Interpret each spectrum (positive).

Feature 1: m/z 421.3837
strong (>30%): 421.384 [C31H49+ precursor] 149.132 [C11H17+] 147.117 [C11H15+] 121.102 [C9H13+] 161.133 [C12H17+] 123.117 [C9H15+] 135.117 [C10H15+] 133.101 [C10H13+] 109.102 [C8H13+] 95.086 [C7H11+] 163.147 107.087 119.085 [C9H11+] 175.150
What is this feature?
Best ion formula, uncertain: C31H49+. Another ion of the same compound would help confirm this. Eluted at 8.5 min.

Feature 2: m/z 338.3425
strong (>30%): 338.343 [C22H44NO+ precursor] 135.116 [C10H15+] 97.102 [C7H13+] 149.133 [C11H17+ (C11H27NO lost)] 83.086 [C6H11+] 121.101 [C9H13+] 95.086 [C7H11+] 303.302 114.092 [C6H12NO+] 139.112 [C9H15O+ (C13H29N lost)] 125.096 [C8H13O+] 111.081 [C7H11O+] 109.101 [C8H13+] 111.116 [C8H15+]
Identity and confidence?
Ion C22H44NO+, likely [M+H]+ of C22H43NO; structure open. Eluted at 7.9 min.

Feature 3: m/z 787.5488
strong (>30%): 787.548 [C48H76NaO7+ precursor]
medium (5-30%): 413.266 [C24H38NaO4+]
weak (<5%): 414.276 785.533 358.287 [C24H38O2+•] 397.270 651.405 179.108 [C11H15O2+] 373.272 [C22H38NaO3+]
Which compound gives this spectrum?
Best ion formula, uncertain: C48H76NaO7+. Eluted at 7.4 min.
Ranked candidates for C48H76O7 [M+Na]+: CC(CCC(=O)OC1CCC2(C)C(C1)CC(O)C1C2CCC2(C)C(C(C)CCC(=O)O)CCC12)C1CCC2C3C(=O)CC4CC(O)CCC4(C)C3CCC12C (0.10); something else (0.90)

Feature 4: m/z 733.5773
strong (>30%): 357.279 [C24H37O2+] 359.294 [C24H39O2+]
medium (5-30%): 358.282 360.298 195.139 [C12H19O2+] 149.132 [C11H17+] 339.270 135.116 [C10H15+] 249.186 [C16H25O2+] 163.147 [C12H19+] 552.534 221.153 [C14H21O2+] 263.201 [C17H27O2+] 323.272
Best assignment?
Best ion formula, uncertain: C48H77O5+. Eluted at 8.6 min.
Ranked candidates: CCC=CCC=CCC=CCC=CCC=CCCCCCCCC(=O)OC1CCC2(C)C(CCC3C2CC(O)C2(C)C(C(C)CCC(=O)O)CCC32)C1 as [M+H]+ (0.09); CC(CCC(=O)O)C1CCC2C3CCC4CC(OC(=O)CCC(C)C5CCC6C7CCC8CC(O)CCC8(C)C7CC(O)C56C)CCC4(C)C3CCC12C as [M+H-H2O]+ (0.08); CC(CCC(=O)OC1CCC2(C)C(C1)CC(O)C1C2CCC2(C)C(C(C)CCC(=O)O)CCC12)C1CCC2C3C(O)CC4CCCCC4(C)C3CCC12C as [M+H-H2O]+ (0.05); CC(CCC(=O)OC1CCC2(C)C(CCC3C2CC(O)C2(C)C(C(C)CCC(=O)O)CCC32)C1)C1CCC2C3CCC4CC(O)CCC4(C)C3CCC12C as [M+H-H2O]+ (0.05); CC(CCC(=O)OC1CCC2(C)C(C1)CC(O)C1C2CCC2(C)C(C(C)CCC(=O)O)CCC12)C1CCC2C3CCC4CC(O)CCC4(C)C3CCC12C as [M+H-H2O]+ (in silico) (0.04); something else (0.69)

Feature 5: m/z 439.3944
strong (>30%): 436.394 437.399 135.118 [C10H15+] 161.132 [C12H17+] 121.101 [C9H13+]
medium (5-30%): 123.117 [C9H15+] 147.116 [C11H15+] 159.117 [C12H15+] 149.132 [C11H17+] 109.102 [C8H13+] 95.086 [C7H11+] 107.085 [C8H11+] 145.101 [C11H13+] 163.149 [C12H19+]
What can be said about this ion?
Best ion formula, uncertain: C31H51O+. This scan alone may not settle the call. Eluted at 8.5 min.

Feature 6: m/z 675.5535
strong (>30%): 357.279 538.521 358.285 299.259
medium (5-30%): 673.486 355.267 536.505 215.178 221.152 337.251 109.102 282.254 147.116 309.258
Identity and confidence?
Best ion formula, uncertain: C42H75O6+. This scan alone may not settle the call. Eluted at 8.5 min.

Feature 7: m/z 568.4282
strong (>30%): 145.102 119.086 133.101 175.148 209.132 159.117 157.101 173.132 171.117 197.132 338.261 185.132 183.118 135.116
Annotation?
By mass alone: 173.132 C13H17+, 171.117 C13H15+, 159.117 C12H15+, 157.101 C12H13+, 145.102 C11H13+, 133.101 C10H13+, 119.086 C9H11+. Eluted at 7.9 min.

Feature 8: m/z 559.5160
strong (>30%): 559.518 [C34H68N2NaO2+ precursor]
medium (5-30%): 557.459 282.279 [C18H36NO+]
weak (<5%): 109.101 [C8H13+] 386.374 161.134 [C12H17+] 309.262 451.366 149.096 [C10H13O+] 93.071 [C7H9+] 131.083 543.436 145.102 [C11H13+] 159.117 [C12H15+]
What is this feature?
Best ion formula, uncertain: C34H68N2NaO2+. Another ion of the same compound would help confirm this. Eluted at 8.0 min.

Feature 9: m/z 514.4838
strong (>30%): 496.472 [C31H62NO3+ (H2O lost)] 242.248 [C15H32NO+] 224.239 497.476
medium (5-30%): 272.259 [C16H34NO2+] 243.254 212.237 [C14H30N+] 478.460 225.241 270.279 [C17H36NO+] 95.086 [C7H11+] 307.107 252.267 479.467
What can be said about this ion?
Tentatively the lipid Cer 31:0;O3 (C31H63NO4, [M+H]+). This scan alone may not settle the call. Eluted at 8.5 min.

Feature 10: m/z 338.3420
strong (>30%): 284.295 [C18H38NO+ (C4H6 lost)]
medium (5-30%): 285.304 149.135 135.114 97.100 153.129 100.076 [C5H10NO+] 97.066 [C6H9O+] 128.108
Identity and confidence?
Ion C22H44NO+, likely [M+H]+ of C22H43NO; structure open. Eluted at 8.1 min.

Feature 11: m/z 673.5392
strong (>30%): 357.280 [C24H37O2+] 355.264 [C24H35O2+] 279.232 [C18H31O2+]
medium (5-30%): 309.258 [C23H33+] 358.282 337.254 [C24H33O+] 359.294 [C24H39O2+] 149.133 [C11H17+] 163.147 161.133 [C12H17+] 339.267 121.102 [C9H13+] 281.246 95.085
Annotation?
Best ion formula, uncertain: C42H73O6+. Eluted at 8.3 min.
Ranked candidates for C42H72O6 [M+H]+: CCCCCCC(O)CC=CCCCCCCCC(=O)OC1CCC2(C)C(CCC3C2CC(O)C2(C)C(C(C)CCC(=O)O)CCC32)C1 (in silico) (0.07); CCCCCCC(O)CC=CCCCCCCCC(=O)OC1CCC2(C)C(C1)CC(O)C1C2CCC2(C)C(C(C)CCC(=O)O)CCC12 (in silico) (0.04); something else (0.89)

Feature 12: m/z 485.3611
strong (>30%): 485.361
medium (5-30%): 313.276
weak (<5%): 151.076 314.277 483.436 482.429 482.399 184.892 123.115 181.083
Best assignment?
Ion formula C29H50NaO4+; adduct and structure open. Another ion of the same compound would help confirm this. Eluted at 8.1 min.

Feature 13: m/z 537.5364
strong (>30%): 282.280 [C18H36NO+]
medium (5-30%): 283.283 299.305 [C18H39N2O+] 281.295 [C18H37N2+]
weak (<5%): 300.310 537.535 [C34H69N2O2+ precursor] 284.288
What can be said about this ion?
[M+H]+ of C34H68N2O2; a weak lead is N-[2-(hexadecanoylamino)ethyl]hexadecanamide, CCCCCCCCCCCCCCCC(=O)NCCNC(=O)CCCCCCCCCCCCCCC or something close to it. Class: Fatty Acyls. Eluted at 8.0 min.
Ranked candidates for C34H68N2O2 [M+H]+: N-[2-(hexadecanoylamino)ethyl]hexadecanamide, CCCCCCCCCCCCCCCC(=O)NCCNC(=O)CCCCCCCCCCCCCCC (0.68); something else (0.32)

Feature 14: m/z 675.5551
strong (>30%): 357.280 [C24H37O2+]
medium (5-30%): 358.284 538.520 673.496 359.293 355.262 536.505 147.117 [C11H15+] 135.117 [C10H15+] 247.172 339.265 221.154 [C14H21O2+] 163.147 279.233 [C18H31O2+]
Identity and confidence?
Ion C42H75O6+, likely [M+H]+ of C42H74O6; structure open. This scan alone may not settle the call. Eluted at 8.4 min.
Ranked candidates for C42H74O6 [M+H]+: CCCCCCC(O)CCCCCCCCCCC(=O)OC1CCC2(C)C(CCC3C2CC(O)C2(C)C(C(C)CCC(=O)O)CCC32)C1 (in silico) (0.07); CCCCCCC(O)CCCCCCCCCCC(=O)OC1CCC2(C)C(C1)CC(O)C1C2CCC2(C)C(C(C)CCC(=O)O)CCC12 (in silico) (0.05); something else (0.88)

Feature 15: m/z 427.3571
strong (>30%): 165.091 [C10H13O2+]
medium (5-30%): 135.117 [C10H15+] 191.105 177.091 [C11H13O2+] 95.087 203.106 [C13H15O2+] 163.111 [C11H15O+] 133.100 166.095 205.123 [C13H17O2+] 167.071 149.134 137.095 121.102
Annotation?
Ion C29H47O2+, likely [M+H]+ of C29H46O2; structure open. Class: Prenol lipids. This scan alone may not settle the call. Eluted at 8.5 min.
Ranked candidates for C29H46O2 [M+H]+: CC(C)=CCCC(C)=CCCC(C)CCCC1(C)CCc2c(C)c(O)c(C)c(C)c2O1 (0.30); CC(C)=CCCC(C)=CCCC(C)=CCCC(C)CCc1c(C)c(O)c(C)c(C)c1O (0.05); something else (0.65)

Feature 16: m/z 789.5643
strong (>30%): 789.564 [C48H78NaO7+ precursor]
weak (<5%): 415.283 [C24H40NaO4+] 397.271 [C24H38NaO3+] 787.553 398.275 416.284
Which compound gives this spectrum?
[M+Na]+ of C48H78O7; probably CC(CCC(=O)O)C1CCC2C3C(O)CC4CC(OC(=O)CCC(C)C5CCC6C7CCC8CC(O)CCC8(C)C7CC(O)C56C)CCC4(C)C3CCC12C or a near isomer. Class: Steroids and steroid derivatives. Eluted at 7.7 min.
Ranked candidates for C48H78O7 [M+Na]+: CC(CCC(=O)O)C1CCC2C3C(O)CC4CC(OC(=O)CCC(C)C5CCC6C7CCC8CC(O)CCC8(C)C7CC(O)C56C)CCC4(C)C3CCC12C (0.18); CC(CCC(=O)OC1CCC2(C)C(CCC3C2CC(O)C2(C)C(C(C)CCC(=O)O)CCC32)C1)C1CCC2C3CCC4CC(O)CCC4(C)C3CC(O)C12C (0.10); CC(CCC(=O)OC1CCC2(C)C(C1)CC(O)C1C2CCC2(C)C(C(C)CCC(=O)O)CCC12)C1CCC2C3C(O)CC4CC(O)CCC4(C)C3CCC12C (0.07); CC(CCC(=O)OC1CC2CC(O)CCC2(C)C2CCC3(C)C(C(C)CCC(=O)O)CCC3C12)C1CCC2C3C(O)CC4CC(O)CCC4(C)C3CCC12C (0.04); CC(CCC(=O)OC1CCC2(C)C(CCC3C2CC(O)C2(C)C(C(C)CCC(=O)O)CCC32)C1)C1CCC2C3C(O)CC4CC(O)CCC4(C)C3CCC12C (0.03); something else (0.58)

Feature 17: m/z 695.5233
strong (>30%): 695.522 [C42H72NaO6+ precursor]
medium (5-30%): 337.236 [C18H34NaO4+]
weak (<5%): 693.508 338.241 395.257 [C24H36NaO3+] 416.316 551.523 321.246 692.489 323.254 151.040 [C8H7O3+] 396.257 692.382 311.297
What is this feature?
Best ion formula, uncertain: C42H72NaO6+. This scan alone may not settle the call. Eluted at 8.3 min.

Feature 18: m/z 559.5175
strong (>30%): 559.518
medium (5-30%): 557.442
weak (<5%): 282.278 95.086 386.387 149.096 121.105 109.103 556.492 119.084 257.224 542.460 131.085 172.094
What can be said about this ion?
Ion formula C34H68N2NaO2+; adduct and structure open. Another ion of the same compound would help confirm this. Eluted at 8.1 min.

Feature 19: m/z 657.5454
strong (>30%): 357.278 [C24H37O2+]
medium (5-30%): 358.282 655.486 149.134 621.446 283.265 175.148 [C13H19+] 376.261 355.261 163.148 [C12H19+] 243.216 135.117 [C10H15+] 121.101 [C9H13+] 279.232 [C18H31O2+]
Best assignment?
Ion C42H73O5+, likely [M+H]+ of C42H72O5; structure open. Eluted at 8.4 min.
Ranked candidates for C42H72O5 [M+H]+: CCCCCCCCC=CCCCCCCCC(=O)OC1CCC2(C)C(CCC3C2CC(O)C2(C)C(C(C)CCC(=O)O)CCC32)C1 (0.28); CCCCCCCCC=CCCCCCCCC(=O)OC1CCC2(C)C(C1)CC(O)C1C2CCC2(C)C(C(C)CCC(=O)O)CCC12 (in silico) (0.08); CCCCCCCCC=CCCCCCCCC(=O)OC1CC2CC(O)CCC2(C)C2CCC3(C)C(C(C)CCC(=O)O)CCC3C12 (0.04); something else (0.60)

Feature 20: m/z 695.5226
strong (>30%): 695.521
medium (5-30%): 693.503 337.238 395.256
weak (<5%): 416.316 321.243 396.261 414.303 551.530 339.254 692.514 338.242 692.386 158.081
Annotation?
Best ion formula, uncertain: C42H72NaO6+. This scan alone may not settle the call. Eluted at 8.3 min.

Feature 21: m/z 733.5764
strong (>30%): 357.279 [C24H37O2+]
medium (5-30%): 359.293 358.281 195.139 264.270 149.132 [C11H17+] 339.266 163.148 [C12H19+] 201.164 [C15H21+] 360.298 135.118 [C10H15+] 261.186 [C17H25O2+]
weak (<5%): 249.186 [C16H25O2+] 263.201 [C17H27O2+]
What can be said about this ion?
Best ion formula, uncertain: C48H77O5+. Eluted at 8.4 min.
Ranked candidates: CCC=CCC=CCC=CCC=CCC=CCCCCCCCC(=O)OC1CCC2(C)C(CCC3C2CC(O)C2(C)C(C(C)CCC(=O)O)CCC32)C1 as [M+H]+ (0.09); CC(CCC(=O)O)C1CCC2C3CCC4CC(OC(=O)CCC(C)C5CCC6C7CCC8CC(O)CCC8(C)C7CC(O)C56C)CCC4(C)C3CCC12C as [M+H-H2O]+ (0.08); CC(CCC(=O)OC1CCC2(C)C(C1)CC(O)C1C2CCC2(C)C(C(C)CCC(=O)O)CCC12)C1CCC2C3C(O)CC4CCCCC4(C)C3CCC12C as [M+H-H2O]+ (0.05); CC(CCC(=O)OC1CCC2(C)C(CCC3C2CC(O)C2(C)C(C(C)CCC(=O)O)CCC32)C1)C1CCC2C3CCC4CC(O)CCC4(C)C3CCC12C as [M+H-H2O]+ (0.05); CC(CCC(=O)OC1CCC2(C)C(C1)CC(O)C1C2CCC2(C)C(C(C)CCC(=O)O)CCC12)C1CCC2C3CCC4CC(O)CCC4(C)C3CCC12C as [M+H-H2O]+ (in silico) (0.04); something else (0.69)

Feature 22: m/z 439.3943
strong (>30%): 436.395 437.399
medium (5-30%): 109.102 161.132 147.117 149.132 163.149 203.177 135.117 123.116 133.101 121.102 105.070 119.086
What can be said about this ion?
Ion formula C31H51O+; adduct and structure open. This scan alone may not settle the call. Much of the strong signal is not assigned to this ion. Eluted at 8.5 min.

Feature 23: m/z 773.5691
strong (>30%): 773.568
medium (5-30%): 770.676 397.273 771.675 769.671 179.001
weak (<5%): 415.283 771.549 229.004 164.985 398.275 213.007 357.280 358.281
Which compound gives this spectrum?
Best ion formula, uncertain: C48H78NaO6+. Another ion of the same compound would help confirm this. Eluted at 8.6 min.

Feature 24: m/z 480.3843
strong (>30%): 480.384 [C32H50NO2+ precursor] 434.379 [C31H48N+ (CH2O2 lost)]
medium (5-30%): 435.381 322.254
weak (<5%): 172.112 [C12H14N+] 436.393 315.301 109.100 [C8H13+] 477.399 149.134 95.086 308.293 122.097 158.098
What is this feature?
Ion C32H50NO2+, likely [M+H]+ of C32H49NO2; structure open. Eluted at 7.9 min.

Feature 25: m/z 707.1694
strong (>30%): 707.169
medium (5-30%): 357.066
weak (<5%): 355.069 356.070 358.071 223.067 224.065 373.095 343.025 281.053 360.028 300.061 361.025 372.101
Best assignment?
No confident match or formula. Eluted at 8.3 min.

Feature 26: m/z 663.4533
strong (>30%): 495.266 [C30H40O4P+ (C12H24 lost)] 551.328 [C34H48O4P+ (C8H16 lost)] 496.268 607.391 [C38H56O4P+ (C4H8 lost)] 552.328
medium (5-30%): 439.206 524.503 663.455 [C42H64O4P+ precursor] 522.487 608.395 525.505 497.276 440.205 311.296
Best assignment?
[M+H]+ of C42H63O4P, probably Tris(2,4-di-tert-butylphenyl)phosphate, CC(C)(C)c1ccc(OP(=O)(Oc2ccc(C(C)(C)C)cc2C(C)(C)C)Oc2ccc(C(C)(C)C)cc2C(C)(C)C)c(C(C)(C)C)c1. Class: Organic phosphoric acids and derivatives. Eluted at 7.8 min.
Ranked candidates for C42H63O4P [M+H]+: Tris(2,4-di-tert-butylphenyl)phosphate, CC(C)(C)c1ccc(OP(=O)(Oc2ccc(C(C)(C)C)cc2C(C)(C)C)Oc2ccc(C(C)(C)C)cc2C(C)(C)C)c(C(C)(C)C)c1 (0.81); something else (0.19)

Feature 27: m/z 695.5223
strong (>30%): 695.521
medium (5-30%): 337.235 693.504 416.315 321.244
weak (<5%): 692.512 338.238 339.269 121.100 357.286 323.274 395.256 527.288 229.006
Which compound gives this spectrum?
Best ion formula, uncertain: C42H72NaO6+. This scan alone may not settle the call. Eluted at 8.3 min.

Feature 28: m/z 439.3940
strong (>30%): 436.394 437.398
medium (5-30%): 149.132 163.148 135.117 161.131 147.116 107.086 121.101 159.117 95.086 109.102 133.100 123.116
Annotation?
Ion formula C31H51O+; adduct and structure open. This scan alone may not settle the call. Much of the strong signal is not assigned to this ion. Eluted at 8.4 min.

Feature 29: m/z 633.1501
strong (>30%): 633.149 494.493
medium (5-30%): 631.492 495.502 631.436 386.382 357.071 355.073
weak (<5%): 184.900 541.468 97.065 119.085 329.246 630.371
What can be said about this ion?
Reads as siloxane background ion. This scan alone may not settle the call. Eluted at 7.7 min.
